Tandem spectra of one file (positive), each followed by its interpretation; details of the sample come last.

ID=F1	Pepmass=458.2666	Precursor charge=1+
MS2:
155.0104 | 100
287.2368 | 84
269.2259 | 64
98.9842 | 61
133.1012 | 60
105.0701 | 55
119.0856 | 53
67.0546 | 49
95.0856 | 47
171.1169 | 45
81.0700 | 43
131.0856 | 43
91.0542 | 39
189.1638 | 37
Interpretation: Candidate ion formulas, none certain: C23H41NO6P+ 0.80. The first would be C23H40NO6P as [M+H]+. Under C23H41NO6P+: fragments: 287.2368 C20H31O+, 269.2259 C20H29+, 189.1638 C14H21+, 171.1169 C13H15+, 155.0104 C3H8O5P+, 133.1012 C10H13+, 131.0856 C10H11+, 119.0856 C9H11+, 105.0701 C8H9+, 98.9842 H4O4P+, 95.0856 C7H11+, 91.0542 C7H7+, 81.0700 C6H9+, 67.0546 C5H7+. RT 6.7 min.

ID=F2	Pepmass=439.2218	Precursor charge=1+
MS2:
439.2223 | 100 (precursor)
176.9925 | 29 (C3H7NaO5P+)
81.0700 | 1
86.0962 | 1
90.9766 | 1
201.1647 | 1
100.9041 | 1
70.9542 | 1
85.0283 | 1
Interpretation: Ion formula probably C21H37NaO6P+. This scan alone may not settle the call. Confidence 0.72. RT 6.8 min.
Candidates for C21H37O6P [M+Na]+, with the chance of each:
  CPA(18:2(9Z,12Z)/0:0), CCCCCC=CCC=CCCCCCCCC(=O)OCC1COP(=O)(O)O1: 0.21
  CC=CCC=CCC=CCCCCCCCCC1OCC(COP(=O)(O)O)O1: 0.04
  something else: 0.75

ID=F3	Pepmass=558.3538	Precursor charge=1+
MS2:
104.1070 | 100 (C5H14NO+)
499.2791 | 39 (C24H45NaO7P+)
86.0965 | 18 (C5H12N+)
100.1121 | 17 (C6H14N+)
146.9815 | 15 (C2H5NaO4P+)
558.3524 | 9 (precursor)
500.2838 | 7
353.3065 | 6
105.1104 | 2
Interpretation: A weak lead: LPC 19:1, C27H54NO7P, [M+Na]+. Confidence 0.94. RT 6.7 min.

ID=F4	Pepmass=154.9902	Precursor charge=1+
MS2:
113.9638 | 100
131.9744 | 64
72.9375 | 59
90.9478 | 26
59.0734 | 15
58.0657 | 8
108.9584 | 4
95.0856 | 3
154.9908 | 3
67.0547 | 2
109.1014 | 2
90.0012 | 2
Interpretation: Reads as inorganic or metal-containing ion. Confidence 0.80. RT 6.8 min.

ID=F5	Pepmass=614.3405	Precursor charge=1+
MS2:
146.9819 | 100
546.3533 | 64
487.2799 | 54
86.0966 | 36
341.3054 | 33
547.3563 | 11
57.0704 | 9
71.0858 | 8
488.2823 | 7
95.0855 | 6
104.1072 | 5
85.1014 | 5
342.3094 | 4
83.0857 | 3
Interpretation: By mass alone: 104.1072 C5H14NO+, 95.0855 C7H11+, 86.0966 C5H12N+, 71.0858 C5H11+, 57.0704 C4H9+. Often a marker: 86.0966 (leucine or isoleucine immonium); isomers are possible. RT 6.8 min.

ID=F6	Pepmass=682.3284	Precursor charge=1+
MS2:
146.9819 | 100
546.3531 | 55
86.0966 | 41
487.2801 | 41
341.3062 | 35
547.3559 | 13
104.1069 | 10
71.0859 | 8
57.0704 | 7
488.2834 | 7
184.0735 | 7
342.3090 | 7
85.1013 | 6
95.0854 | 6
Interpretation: By mass alone: 104.1069 C5H14NO+, 95.0854 C7H11+, 86.0966 C5H12N+, 85.1013 C6H13+, 71.0859 C5H11+, 57.0704 C4H9+. RT 6.8 min.

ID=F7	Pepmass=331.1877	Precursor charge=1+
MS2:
331.1878 | 100 (precursor)
275.1252 | 82 (C14H20NaO4+)
276.1286 | 8
149.0599 | 6 (C9H9O2+)
Interpretation: Ion formula probably C18H28NaO4+. This scan alone may not settle the call. Confidence 0.88. RT 6.7 min.

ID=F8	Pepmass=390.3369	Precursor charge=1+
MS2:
390.3370 | 100 (precursor)
149.0235 | 80
99.0441 | 38 (C5H7O2+)
119.0855 | 27 (C9H11+)
91.0542 | 25 (C7H7+)
93.0698 | 20 (C7H9+)
67.0546 | 18 (C5H7+)
81.0699 | 18 (C6H9+)
79.0544 | 16 (C6H7+)
105.0700 | 16 (C8H9+)
71.0857 | 16 (C5H11+)
331.2619 | 15
57.0704 | 13 (C4H9+)
133.1011 | 13 (C10H13+)
Interpretation: Ion formula probably C25H44NO2+. Confidence 0.89. RT 6.7 min.

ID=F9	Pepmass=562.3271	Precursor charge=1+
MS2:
162.9559 | 100 (C2H5KO4P+)
86.0966 | 88 (C5H12N+)
503.2531 | 71 (C23H45KO7P+)
562.3268 | 31 (precursor)
104.1070 | 17 (C5H14NO+)
341.3055 | 10 (C21H41O3+)
485.2995 | 8
504.2645 | 6
71.0733 | 4
71.0859 | 4 (C5H11+)
465.2717 | 2
179.1880 | 2
196.8254 | 2
Interpretation: Probably LPC 18:0, C26H54NO7P, as [M+K]+. Confidence 0.78. RT 6.8 min.

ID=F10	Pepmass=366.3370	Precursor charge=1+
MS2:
307.2627 | 100 (C20H35O2+)
366.3371 | 76 (precursor)
81.0701 | 38 (C6H9+)
95.0856 | 36 (C7H11+)
67.0546 | 27 (C5H7+)
69.0702 | 16 (C5H9+)
109.1012 | 15 (C8H13+)
308.2661 | 11
83.0857 | 8 (C6H11+)
55.0548 | 8 (C4H7+)
123.1168 | 7 (C9H15+)
93.0700 | 6 (C7H9+)
121.1012 | 5 (C9H13+)
107.0856 | 5 (C8H11+)
Interpretation: A weak lead: FA 18:2 ester of choline, C23H44NO2, [M]+. Confidence 0.65. RT 6.7 min.

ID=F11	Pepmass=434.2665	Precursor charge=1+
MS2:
155.0105 | 100 (C3H8O5P+)
263.2367 | 46 (C18H31O+)
81.0701 | 30 (C6H9+)
95.0856 | 29 (C7H11+)
98.9842 | 25 (H4O4P+)
245.2264 | 22 (C18H29+)
109.1013 | 17 (C8H13+)
67.0546 | 17 (C5H7+)
123.1168 | 11 (C9H15+)
121.1012 | 10 (C9H13+)
151.1483 | 8 (C11H19+)
83.0856 | 7 (C6H11+)
133.1012 | 7 (C10H13+)
107.0855 | 7 (C8H11+)
Interpretation: Ion formula probably C21H41NO6P+. Confidence 0.53. RT 6.8 min.
Candidates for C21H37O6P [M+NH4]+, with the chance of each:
  CPA(18:2(9Z,12Z)/0:0), CCCCCC=CCC=CCCCCCCCC(=O)OCC1COP(=O)(O)O1: 0.44
  something else: 0.56

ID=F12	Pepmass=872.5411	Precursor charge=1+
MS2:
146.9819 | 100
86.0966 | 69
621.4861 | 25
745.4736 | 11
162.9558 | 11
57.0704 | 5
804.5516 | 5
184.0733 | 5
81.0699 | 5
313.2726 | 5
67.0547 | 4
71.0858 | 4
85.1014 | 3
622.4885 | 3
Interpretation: By mass alone: 86.0966 C5H12N+, 57.0704 C4H9+. RT 6.8 min.

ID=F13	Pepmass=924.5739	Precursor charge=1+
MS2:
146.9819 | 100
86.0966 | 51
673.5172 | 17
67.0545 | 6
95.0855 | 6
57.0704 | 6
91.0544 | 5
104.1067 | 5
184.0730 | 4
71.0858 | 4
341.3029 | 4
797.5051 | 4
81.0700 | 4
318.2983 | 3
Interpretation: By mass alone: 95.0855 C7H11+, 91.0544 C7H7+, 86.0966 C5H12N+, 67.0545 C5H7+, 57.0704 C4H9+. RT 6.8 min.

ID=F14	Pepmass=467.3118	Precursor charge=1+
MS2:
153.0660 | 100 (C7H9N2O2+)
169.0610 | 85 (C7H9N2O3+)
97.0396 | 75 (C4H5N2O+)
127.0502 | 69 (C5H7N2O2+)
81.0701 | 56 (C6H9+)
126.0550 | 52 (C6H8NO2+)
108.0445 | 51 (C6H6NO+)
95.0855 | 50 (C7H11+)
151.0503 | 46 (C7H7N2O2+)
449.3010 | 44 (C25H41N2O5+)
98.0601 | 35 (C5H8NO+)
67.0546 | 34 (C5H7+)
189.0872 | 33 (C7H13N2O4+)
96.0443 | 31 (C5H6NO+)
Interpretation: Ion formula probably C25H43N2O6+. Confidence 0.82. RT 6.8 min.

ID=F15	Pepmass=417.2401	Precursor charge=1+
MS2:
155.0105 | 100 (C3H8O5P+)
263.2371 | 44 (C18H31O+)
95.0856 | 33 (C7H11+)
81.0701 | 30 (C6H9+)
98.9843 | 29 (H4O4P+)
109.1013 | 23 (C8H13+)
245.2264 | 20 (C18H29+)
67.0546 | 14 (C5H7+)
123.1169 | 13 (C9H15+)
133.1011 | 9 (C10H13+)
107.0857 | 9 (C8H11+)
93.0699 | 8 (C7H9+)
121.1014 | 8 (C9H13+)
135.1172 | 7 (C10H15+)
Interpretation: Ion formula probably C21H38O6P+. Confidence 0.64. RT 6.8 min.
Candidates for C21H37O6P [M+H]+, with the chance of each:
  CPA(18:2(9Z,12Z)/0:0), CCCCCC=CCC=CCCCCCCCC(=O)OCC1COP(=O)(O)O1: 0.43
  something else: 0.57
